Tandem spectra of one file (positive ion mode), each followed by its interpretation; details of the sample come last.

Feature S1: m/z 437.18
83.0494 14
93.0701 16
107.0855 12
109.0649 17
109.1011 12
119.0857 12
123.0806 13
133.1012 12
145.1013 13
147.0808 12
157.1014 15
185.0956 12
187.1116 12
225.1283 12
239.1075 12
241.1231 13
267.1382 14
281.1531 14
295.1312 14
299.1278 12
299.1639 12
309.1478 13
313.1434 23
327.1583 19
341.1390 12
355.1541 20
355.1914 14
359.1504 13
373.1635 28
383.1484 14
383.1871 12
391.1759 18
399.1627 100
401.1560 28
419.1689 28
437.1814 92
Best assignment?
Fragments with one fitting formula: 157.1014 C12H13+, 109.0649 C7H9O+, 93.0701 C7H9+. No formula scored well. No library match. RT 352 s.

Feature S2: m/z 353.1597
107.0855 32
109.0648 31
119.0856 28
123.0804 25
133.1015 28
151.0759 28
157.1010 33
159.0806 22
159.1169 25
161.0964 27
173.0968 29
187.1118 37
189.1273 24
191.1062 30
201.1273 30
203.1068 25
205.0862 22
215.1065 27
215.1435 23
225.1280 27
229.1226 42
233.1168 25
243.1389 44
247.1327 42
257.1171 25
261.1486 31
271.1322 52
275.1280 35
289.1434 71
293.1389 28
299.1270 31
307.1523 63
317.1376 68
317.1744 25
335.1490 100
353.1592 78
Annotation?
Fragments with one fitting formula: 157.1010 C12H13+, 109.0648 C7H9O+, 107.0855 C8H11+. No formula scored well. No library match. RT 352 s.

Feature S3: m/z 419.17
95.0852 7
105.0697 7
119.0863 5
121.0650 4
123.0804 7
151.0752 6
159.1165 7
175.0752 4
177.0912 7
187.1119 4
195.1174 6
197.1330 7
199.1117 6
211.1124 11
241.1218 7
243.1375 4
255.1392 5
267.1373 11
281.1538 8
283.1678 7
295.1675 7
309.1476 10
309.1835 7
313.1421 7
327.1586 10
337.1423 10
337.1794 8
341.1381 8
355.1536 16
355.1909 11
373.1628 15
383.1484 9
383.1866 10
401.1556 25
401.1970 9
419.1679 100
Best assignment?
Fragments with one fitting formula: 159.1165 C12H15+, 105.0697 C8H9+, 95.0852 C7H11+. No formula scored well. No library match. RT 352 s.

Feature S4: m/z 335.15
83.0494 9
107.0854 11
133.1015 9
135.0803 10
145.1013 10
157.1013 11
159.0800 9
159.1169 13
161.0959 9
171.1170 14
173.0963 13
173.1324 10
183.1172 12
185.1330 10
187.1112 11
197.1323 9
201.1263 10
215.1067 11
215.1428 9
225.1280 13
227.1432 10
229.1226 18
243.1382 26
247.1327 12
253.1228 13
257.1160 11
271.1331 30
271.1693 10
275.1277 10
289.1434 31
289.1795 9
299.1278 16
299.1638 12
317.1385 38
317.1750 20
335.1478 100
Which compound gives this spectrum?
Fragments with one fitting formula: 171.1170 C13H15+, 159.1169 C12H15+, 157.1013 C12H13+. No formula scored well. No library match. RT 354 s.

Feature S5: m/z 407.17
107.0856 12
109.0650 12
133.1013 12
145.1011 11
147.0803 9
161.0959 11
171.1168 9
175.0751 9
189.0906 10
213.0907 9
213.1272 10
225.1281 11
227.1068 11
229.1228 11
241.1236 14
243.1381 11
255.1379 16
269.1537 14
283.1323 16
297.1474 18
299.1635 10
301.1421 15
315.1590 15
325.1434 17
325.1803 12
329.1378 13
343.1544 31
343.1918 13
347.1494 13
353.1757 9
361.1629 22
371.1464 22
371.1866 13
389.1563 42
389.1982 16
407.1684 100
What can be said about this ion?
Fragments with one fitting formula: 161.0959 C11H13O+, 109.0650 C7H9O+, 107.0856 C8H11+. No formula scored well. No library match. RT 356 s.

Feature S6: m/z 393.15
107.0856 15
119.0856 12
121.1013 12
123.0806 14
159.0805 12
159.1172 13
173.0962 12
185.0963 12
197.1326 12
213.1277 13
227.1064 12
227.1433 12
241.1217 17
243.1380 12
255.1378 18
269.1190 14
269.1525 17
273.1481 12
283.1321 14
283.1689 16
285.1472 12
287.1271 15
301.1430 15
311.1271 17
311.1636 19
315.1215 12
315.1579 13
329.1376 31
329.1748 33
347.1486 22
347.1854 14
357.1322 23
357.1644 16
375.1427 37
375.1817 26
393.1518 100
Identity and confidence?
Likely calcium adduct ion: CaC15H31NO6S+. RT 357 s.

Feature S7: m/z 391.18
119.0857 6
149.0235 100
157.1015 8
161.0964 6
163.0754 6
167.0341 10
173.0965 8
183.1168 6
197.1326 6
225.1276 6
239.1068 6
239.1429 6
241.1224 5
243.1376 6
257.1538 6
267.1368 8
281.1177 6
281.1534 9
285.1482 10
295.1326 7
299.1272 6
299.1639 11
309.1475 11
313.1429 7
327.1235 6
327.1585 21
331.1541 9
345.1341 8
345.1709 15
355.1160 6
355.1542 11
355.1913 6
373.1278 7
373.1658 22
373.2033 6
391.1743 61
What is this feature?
Fragments with one fitting formula: 157.1015 C12H13+, 119.0857 C9H11+. No formula scored well. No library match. RT 358 s.

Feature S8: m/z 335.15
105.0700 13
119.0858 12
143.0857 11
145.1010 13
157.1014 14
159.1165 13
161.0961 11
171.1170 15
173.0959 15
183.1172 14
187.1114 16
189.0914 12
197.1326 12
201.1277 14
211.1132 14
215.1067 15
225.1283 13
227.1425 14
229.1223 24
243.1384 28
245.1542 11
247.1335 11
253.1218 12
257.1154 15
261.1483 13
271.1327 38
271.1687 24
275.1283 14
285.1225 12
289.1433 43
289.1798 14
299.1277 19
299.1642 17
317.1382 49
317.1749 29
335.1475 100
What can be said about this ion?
Fragments with one fitting formula: 171.1170 C13H15+, 157.1014 C12H13+, 105.0700 C8H9+. No formula scored well. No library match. RT 361 s.

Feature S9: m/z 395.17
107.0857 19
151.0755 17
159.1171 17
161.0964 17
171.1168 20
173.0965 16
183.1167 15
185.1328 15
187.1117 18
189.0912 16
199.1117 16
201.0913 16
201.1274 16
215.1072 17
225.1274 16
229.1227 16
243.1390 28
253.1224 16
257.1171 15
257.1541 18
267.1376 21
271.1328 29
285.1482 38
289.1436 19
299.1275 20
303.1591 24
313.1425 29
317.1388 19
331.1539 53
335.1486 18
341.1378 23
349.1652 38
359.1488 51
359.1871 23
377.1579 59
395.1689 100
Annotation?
Fragments with one fitting formula: 171.1168 C13H15+, 159.1171 C12H15+, 107.0857 C8H11+. No formula scored well. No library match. RT 362 s.

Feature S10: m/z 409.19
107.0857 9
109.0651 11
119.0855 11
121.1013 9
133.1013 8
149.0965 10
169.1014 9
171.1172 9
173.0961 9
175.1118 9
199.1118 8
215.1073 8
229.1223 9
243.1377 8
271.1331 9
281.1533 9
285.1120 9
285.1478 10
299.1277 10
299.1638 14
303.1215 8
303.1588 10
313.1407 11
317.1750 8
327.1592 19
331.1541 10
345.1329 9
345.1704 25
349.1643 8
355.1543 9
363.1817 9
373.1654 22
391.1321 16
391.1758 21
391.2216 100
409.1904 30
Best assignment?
Likely calcium adduct ion: CaC17H36NO5Cl+. This scan alone may not settle the call. RT 363 s.

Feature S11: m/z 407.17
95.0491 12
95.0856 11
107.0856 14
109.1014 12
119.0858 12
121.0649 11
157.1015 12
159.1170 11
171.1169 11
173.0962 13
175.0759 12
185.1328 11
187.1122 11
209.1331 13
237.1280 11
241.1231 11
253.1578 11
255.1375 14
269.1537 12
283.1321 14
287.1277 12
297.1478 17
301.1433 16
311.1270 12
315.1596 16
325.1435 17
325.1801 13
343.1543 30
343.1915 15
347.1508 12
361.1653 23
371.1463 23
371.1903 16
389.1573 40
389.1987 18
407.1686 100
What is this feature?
Fragments with one fitting formula: 119.0858 C9H11+, 107.0856 C8H11+, 95.0491 C6H7O+. No formula scored well. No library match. RT 363 s.

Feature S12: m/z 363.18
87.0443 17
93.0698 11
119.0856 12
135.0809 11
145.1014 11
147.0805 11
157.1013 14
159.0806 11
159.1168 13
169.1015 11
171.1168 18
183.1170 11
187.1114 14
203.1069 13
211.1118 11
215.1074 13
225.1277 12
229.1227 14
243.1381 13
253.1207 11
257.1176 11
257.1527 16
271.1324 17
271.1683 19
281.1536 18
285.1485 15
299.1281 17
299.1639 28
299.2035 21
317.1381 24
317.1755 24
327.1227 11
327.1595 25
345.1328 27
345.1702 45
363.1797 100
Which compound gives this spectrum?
Fragments with one fitting formula: 171.1168 C13H15+, 157.1013 C12H13+, 87.0443 C4H7O2+. No formula scored well. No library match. RT 370 s.

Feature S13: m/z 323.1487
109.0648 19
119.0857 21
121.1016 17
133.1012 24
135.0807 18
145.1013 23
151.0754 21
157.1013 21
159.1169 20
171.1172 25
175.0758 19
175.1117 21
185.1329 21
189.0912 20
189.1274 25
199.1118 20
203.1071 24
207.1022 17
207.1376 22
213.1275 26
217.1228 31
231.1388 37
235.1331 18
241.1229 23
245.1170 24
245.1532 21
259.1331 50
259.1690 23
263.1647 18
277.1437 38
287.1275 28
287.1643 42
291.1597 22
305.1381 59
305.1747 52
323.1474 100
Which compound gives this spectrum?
Fragments with one fitting formula: 171.1172 C13H15+, 157.1013 C12H13+, 119.0857 C9H11+. No formula scored well. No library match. RT 371 s.

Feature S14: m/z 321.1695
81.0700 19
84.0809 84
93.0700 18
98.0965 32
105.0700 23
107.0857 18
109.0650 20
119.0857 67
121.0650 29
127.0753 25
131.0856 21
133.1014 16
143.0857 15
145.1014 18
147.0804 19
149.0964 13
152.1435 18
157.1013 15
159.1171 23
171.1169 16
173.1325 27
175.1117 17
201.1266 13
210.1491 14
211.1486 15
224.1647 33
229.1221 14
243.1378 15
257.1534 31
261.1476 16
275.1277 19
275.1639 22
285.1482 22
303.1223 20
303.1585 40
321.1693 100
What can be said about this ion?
Fragments with one fitting formula: 119.0857 C9H11+, 98.0965 C6H12N+, 84.0809 C5H10N+. Possible markers: 84.0809 (lysine or pipecolate immonium). No formula scored well. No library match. RT 372 s.

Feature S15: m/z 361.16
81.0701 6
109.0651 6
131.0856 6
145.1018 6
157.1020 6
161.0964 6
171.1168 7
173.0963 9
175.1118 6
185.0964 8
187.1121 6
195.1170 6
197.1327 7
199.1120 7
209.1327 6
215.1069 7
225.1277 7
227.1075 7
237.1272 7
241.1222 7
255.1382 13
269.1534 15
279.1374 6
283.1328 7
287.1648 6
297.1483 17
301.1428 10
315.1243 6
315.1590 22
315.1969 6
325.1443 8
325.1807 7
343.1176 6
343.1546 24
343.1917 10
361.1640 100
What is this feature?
Fragments with one fitting formula: 171.1168 C13H15+, 131.0856 C10H11+, 81.0701 C6H9+. No formula scored well. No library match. RT 372 s.

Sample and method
Source given for the study: environmental samples
Instrument: Q Exactive
Study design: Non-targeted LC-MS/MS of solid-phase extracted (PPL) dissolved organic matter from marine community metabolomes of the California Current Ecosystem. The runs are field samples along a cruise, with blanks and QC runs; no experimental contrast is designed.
Material: seawater dissolved organic matter
Latitude and longitude as deposited: 34.85 N, 121.44 W
Method: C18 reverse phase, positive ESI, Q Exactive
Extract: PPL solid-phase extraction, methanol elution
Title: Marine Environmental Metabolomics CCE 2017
